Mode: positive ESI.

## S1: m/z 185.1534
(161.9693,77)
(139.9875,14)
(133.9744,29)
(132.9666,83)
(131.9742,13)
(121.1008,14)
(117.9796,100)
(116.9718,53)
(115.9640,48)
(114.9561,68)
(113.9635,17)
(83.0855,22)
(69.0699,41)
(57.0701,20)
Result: C11H21O2+; most likely C11H20O2 as [M+H]+. No structure assigned. Much of the strong signal is not assigned to this ion. It comes off at 7 s.

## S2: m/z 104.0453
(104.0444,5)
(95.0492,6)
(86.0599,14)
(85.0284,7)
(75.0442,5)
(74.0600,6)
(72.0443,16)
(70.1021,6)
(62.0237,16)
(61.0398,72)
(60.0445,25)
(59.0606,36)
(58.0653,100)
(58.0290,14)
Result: Tentative composition C2H6N3O2+. It comes off at 8 s.

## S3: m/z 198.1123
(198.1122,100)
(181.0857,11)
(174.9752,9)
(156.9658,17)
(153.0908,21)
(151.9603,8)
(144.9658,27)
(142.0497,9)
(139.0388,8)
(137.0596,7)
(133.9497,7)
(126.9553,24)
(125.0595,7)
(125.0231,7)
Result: Tentative composition C10H16NO3+. It comes off at 13 s.

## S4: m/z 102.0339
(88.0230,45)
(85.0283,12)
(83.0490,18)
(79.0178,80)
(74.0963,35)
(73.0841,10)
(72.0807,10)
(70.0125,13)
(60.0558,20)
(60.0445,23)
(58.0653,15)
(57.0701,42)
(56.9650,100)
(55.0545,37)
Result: Tentative composition C7H4N+. Another ion of the same compound would help confirm this. It comes off at 13 s.

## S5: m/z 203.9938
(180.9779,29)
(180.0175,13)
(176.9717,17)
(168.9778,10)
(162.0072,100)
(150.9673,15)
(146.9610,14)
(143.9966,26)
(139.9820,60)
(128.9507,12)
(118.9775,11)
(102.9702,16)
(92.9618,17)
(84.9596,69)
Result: Likely inorganic or metal-containing ion. It comes off at 17 s.

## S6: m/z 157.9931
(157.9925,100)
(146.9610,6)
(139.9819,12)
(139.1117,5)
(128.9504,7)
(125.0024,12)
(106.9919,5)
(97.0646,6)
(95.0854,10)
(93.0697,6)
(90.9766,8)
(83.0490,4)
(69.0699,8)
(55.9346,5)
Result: Losses from the precursor: H2O to 139.9819. It comes off at 18 s.

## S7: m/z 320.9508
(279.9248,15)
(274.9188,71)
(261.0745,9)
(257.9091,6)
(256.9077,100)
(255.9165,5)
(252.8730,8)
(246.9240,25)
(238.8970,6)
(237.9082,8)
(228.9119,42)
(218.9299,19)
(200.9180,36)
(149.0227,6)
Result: Likely inorganic or metal-containing ion. It comes off at 22 s.

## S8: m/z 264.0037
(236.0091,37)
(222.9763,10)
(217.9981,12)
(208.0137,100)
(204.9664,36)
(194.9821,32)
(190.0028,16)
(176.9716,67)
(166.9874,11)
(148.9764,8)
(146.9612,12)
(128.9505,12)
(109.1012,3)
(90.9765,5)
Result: Likely inorganic or metal-containing ion. It comes off at 24 s.

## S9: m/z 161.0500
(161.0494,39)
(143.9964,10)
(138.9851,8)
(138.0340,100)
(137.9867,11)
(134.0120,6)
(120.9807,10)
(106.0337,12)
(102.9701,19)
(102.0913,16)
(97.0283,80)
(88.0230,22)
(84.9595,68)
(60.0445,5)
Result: By mass alone: 60.0445 C2H6NO+. It comes off at 25 s.

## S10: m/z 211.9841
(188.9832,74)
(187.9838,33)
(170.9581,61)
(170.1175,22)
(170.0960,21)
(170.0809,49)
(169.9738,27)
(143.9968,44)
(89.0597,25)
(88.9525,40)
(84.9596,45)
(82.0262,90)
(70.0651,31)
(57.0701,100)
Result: Losses from the precursor: C2H2O to 169.9738. It comes off at 28 s.

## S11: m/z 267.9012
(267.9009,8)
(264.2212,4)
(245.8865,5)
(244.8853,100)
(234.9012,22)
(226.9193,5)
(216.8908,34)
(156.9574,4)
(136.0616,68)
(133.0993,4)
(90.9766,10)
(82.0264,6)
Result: Likely inorganic or metal-containing ion. It comes off at 39 s.

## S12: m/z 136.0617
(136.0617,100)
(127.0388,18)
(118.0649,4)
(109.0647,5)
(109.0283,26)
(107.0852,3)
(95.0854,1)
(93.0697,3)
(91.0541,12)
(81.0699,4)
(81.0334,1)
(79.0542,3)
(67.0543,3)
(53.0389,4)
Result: Tentative composition C5H6N5+. It comes off at 48 s.

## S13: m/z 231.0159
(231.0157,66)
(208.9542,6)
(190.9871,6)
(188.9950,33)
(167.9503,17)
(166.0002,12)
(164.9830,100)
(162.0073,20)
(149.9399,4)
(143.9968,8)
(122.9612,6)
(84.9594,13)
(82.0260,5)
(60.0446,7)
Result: Likely inorganic or metal-containing ion. It comes off at 50 s.

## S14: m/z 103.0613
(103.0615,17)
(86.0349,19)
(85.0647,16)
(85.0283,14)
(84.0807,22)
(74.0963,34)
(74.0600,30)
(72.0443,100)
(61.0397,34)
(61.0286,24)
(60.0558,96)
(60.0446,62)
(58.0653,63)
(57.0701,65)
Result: The ion is C2H7N4O+. It comes off at 53 s.

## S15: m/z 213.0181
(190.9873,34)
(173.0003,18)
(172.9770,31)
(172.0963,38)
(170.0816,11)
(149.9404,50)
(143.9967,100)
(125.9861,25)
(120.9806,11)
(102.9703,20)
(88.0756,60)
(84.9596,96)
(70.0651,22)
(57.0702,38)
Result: Likely calcium adduct ion: CaC6H9N2O4+. It comes off at 56 s.

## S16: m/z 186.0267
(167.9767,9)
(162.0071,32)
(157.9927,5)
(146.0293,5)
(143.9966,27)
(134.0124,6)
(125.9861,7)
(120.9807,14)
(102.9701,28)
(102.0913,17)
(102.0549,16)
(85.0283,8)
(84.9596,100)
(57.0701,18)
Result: Likely inorganic or metal-containing ion. It comes off at 57 s.

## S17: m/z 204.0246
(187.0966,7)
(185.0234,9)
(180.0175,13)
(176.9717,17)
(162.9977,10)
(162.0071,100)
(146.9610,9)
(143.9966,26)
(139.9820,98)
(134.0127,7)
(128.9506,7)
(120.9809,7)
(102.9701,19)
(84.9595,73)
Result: Unassigned. It comes off at 59 s.

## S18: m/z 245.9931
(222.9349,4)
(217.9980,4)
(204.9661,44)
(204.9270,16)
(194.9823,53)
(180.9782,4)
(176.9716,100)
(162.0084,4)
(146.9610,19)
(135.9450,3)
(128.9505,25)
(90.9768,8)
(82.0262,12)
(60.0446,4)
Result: Likely inorganic or metal-containing ion. It comes off at 95 s.

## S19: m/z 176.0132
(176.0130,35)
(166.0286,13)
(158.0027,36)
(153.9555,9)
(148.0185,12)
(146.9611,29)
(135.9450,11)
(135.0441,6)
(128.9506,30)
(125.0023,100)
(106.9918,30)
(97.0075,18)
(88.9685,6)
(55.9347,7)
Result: Losses from the precursor: H2O to 158.0027, CO to 148.0185. It comes off at 105 s.

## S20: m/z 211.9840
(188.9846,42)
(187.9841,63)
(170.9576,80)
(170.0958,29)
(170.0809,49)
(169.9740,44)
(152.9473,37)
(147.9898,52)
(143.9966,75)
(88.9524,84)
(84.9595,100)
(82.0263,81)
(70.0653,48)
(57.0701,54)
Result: Losses from the precursor: C2H2O to 169.9740. It comes off at 109 s.

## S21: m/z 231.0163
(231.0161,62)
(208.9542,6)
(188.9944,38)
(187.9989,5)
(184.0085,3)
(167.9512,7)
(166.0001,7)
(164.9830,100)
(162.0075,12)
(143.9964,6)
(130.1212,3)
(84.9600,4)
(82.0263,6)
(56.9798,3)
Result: Likely inorganic or metal-containing ion. It comes off at 113 s.

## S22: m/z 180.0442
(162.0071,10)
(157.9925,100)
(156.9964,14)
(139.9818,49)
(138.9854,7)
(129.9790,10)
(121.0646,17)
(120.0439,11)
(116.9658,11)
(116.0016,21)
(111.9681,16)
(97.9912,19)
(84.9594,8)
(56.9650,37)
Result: No annotation. It comes off at 126 s.

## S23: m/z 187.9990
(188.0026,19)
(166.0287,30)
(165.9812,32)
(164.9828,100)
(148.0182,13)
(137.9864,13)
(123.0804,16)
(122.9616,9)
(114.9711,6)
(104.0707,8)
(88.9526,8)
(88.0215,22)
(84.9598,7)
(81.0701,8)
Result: Likely calcium adduct ion: CaC6H7NO2Na+. It comes off at 150 s.

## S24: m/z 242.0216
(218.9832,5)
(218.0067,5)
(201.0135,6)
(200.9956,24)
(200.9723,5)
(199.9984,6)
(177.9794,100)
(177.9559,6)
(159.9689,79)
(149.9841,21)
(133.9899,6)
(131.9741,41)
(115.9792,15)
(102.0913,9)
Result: Likely inorganic or metal-containing ion. It comes off at 152 s.

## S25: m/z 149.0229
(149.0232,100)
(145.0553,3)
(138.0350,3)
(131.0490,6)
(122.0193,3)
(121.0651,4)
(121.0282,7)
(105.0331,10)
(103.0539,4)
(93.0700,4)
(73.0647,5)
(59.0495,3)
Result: Tentative composition C8H5O3+. Possibly formed in the source. It comes off at 152 s.

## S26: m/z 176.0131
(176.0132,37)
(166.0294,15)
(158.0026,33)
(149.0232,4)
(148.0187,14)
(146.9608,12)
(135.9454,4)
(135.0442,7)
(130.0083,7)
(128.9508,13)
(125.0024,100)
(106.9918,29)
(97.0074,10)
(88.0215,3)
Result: Losses from the precursor: H2O to 158.0026, CO to 148.0187. It comes off at 154 s.

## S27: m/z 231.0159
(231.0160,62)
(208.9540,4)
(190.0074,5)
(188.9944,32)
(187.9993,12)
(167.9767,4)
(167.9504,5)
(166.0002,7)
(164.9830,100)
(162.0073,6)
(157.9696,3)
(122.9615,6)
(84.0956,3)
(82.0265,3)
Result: Likely inorganic or metal-containing ion. It comes off at 168 s.

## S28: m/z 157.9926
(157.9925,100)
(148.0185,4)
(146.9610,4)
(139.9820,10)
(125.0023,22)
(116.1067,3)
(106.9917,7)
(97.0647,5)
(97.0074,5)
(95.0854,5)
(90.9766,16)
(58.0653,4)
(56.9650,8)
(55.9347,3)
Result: Losses from the precursor: H2O to 139.9820. It comes off at 187 s.

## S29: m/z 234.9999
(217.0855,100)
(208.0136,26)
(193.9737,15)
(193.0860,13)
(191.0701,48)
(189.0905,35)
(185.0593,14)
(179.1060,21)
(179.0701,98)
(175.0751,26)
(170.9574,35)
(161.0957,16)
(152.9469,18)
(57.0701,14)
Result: Unknown. It comes off at 211 s.

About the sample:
Source: Alternaria
Mass spectrometer: Q Exactive
Study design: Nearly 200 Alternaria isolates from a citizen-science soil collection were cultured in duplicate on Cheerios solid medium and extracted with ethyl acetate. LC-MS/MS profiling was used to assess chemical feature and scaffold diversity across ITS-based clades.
This injection: time: 3 weeks; method: C18 reverse phase, positive ESI, Q Exactive; material: fungal culture extract; extract: ethyl acetate
Data set: Chemical and Genetic Fungal Diversity
Repository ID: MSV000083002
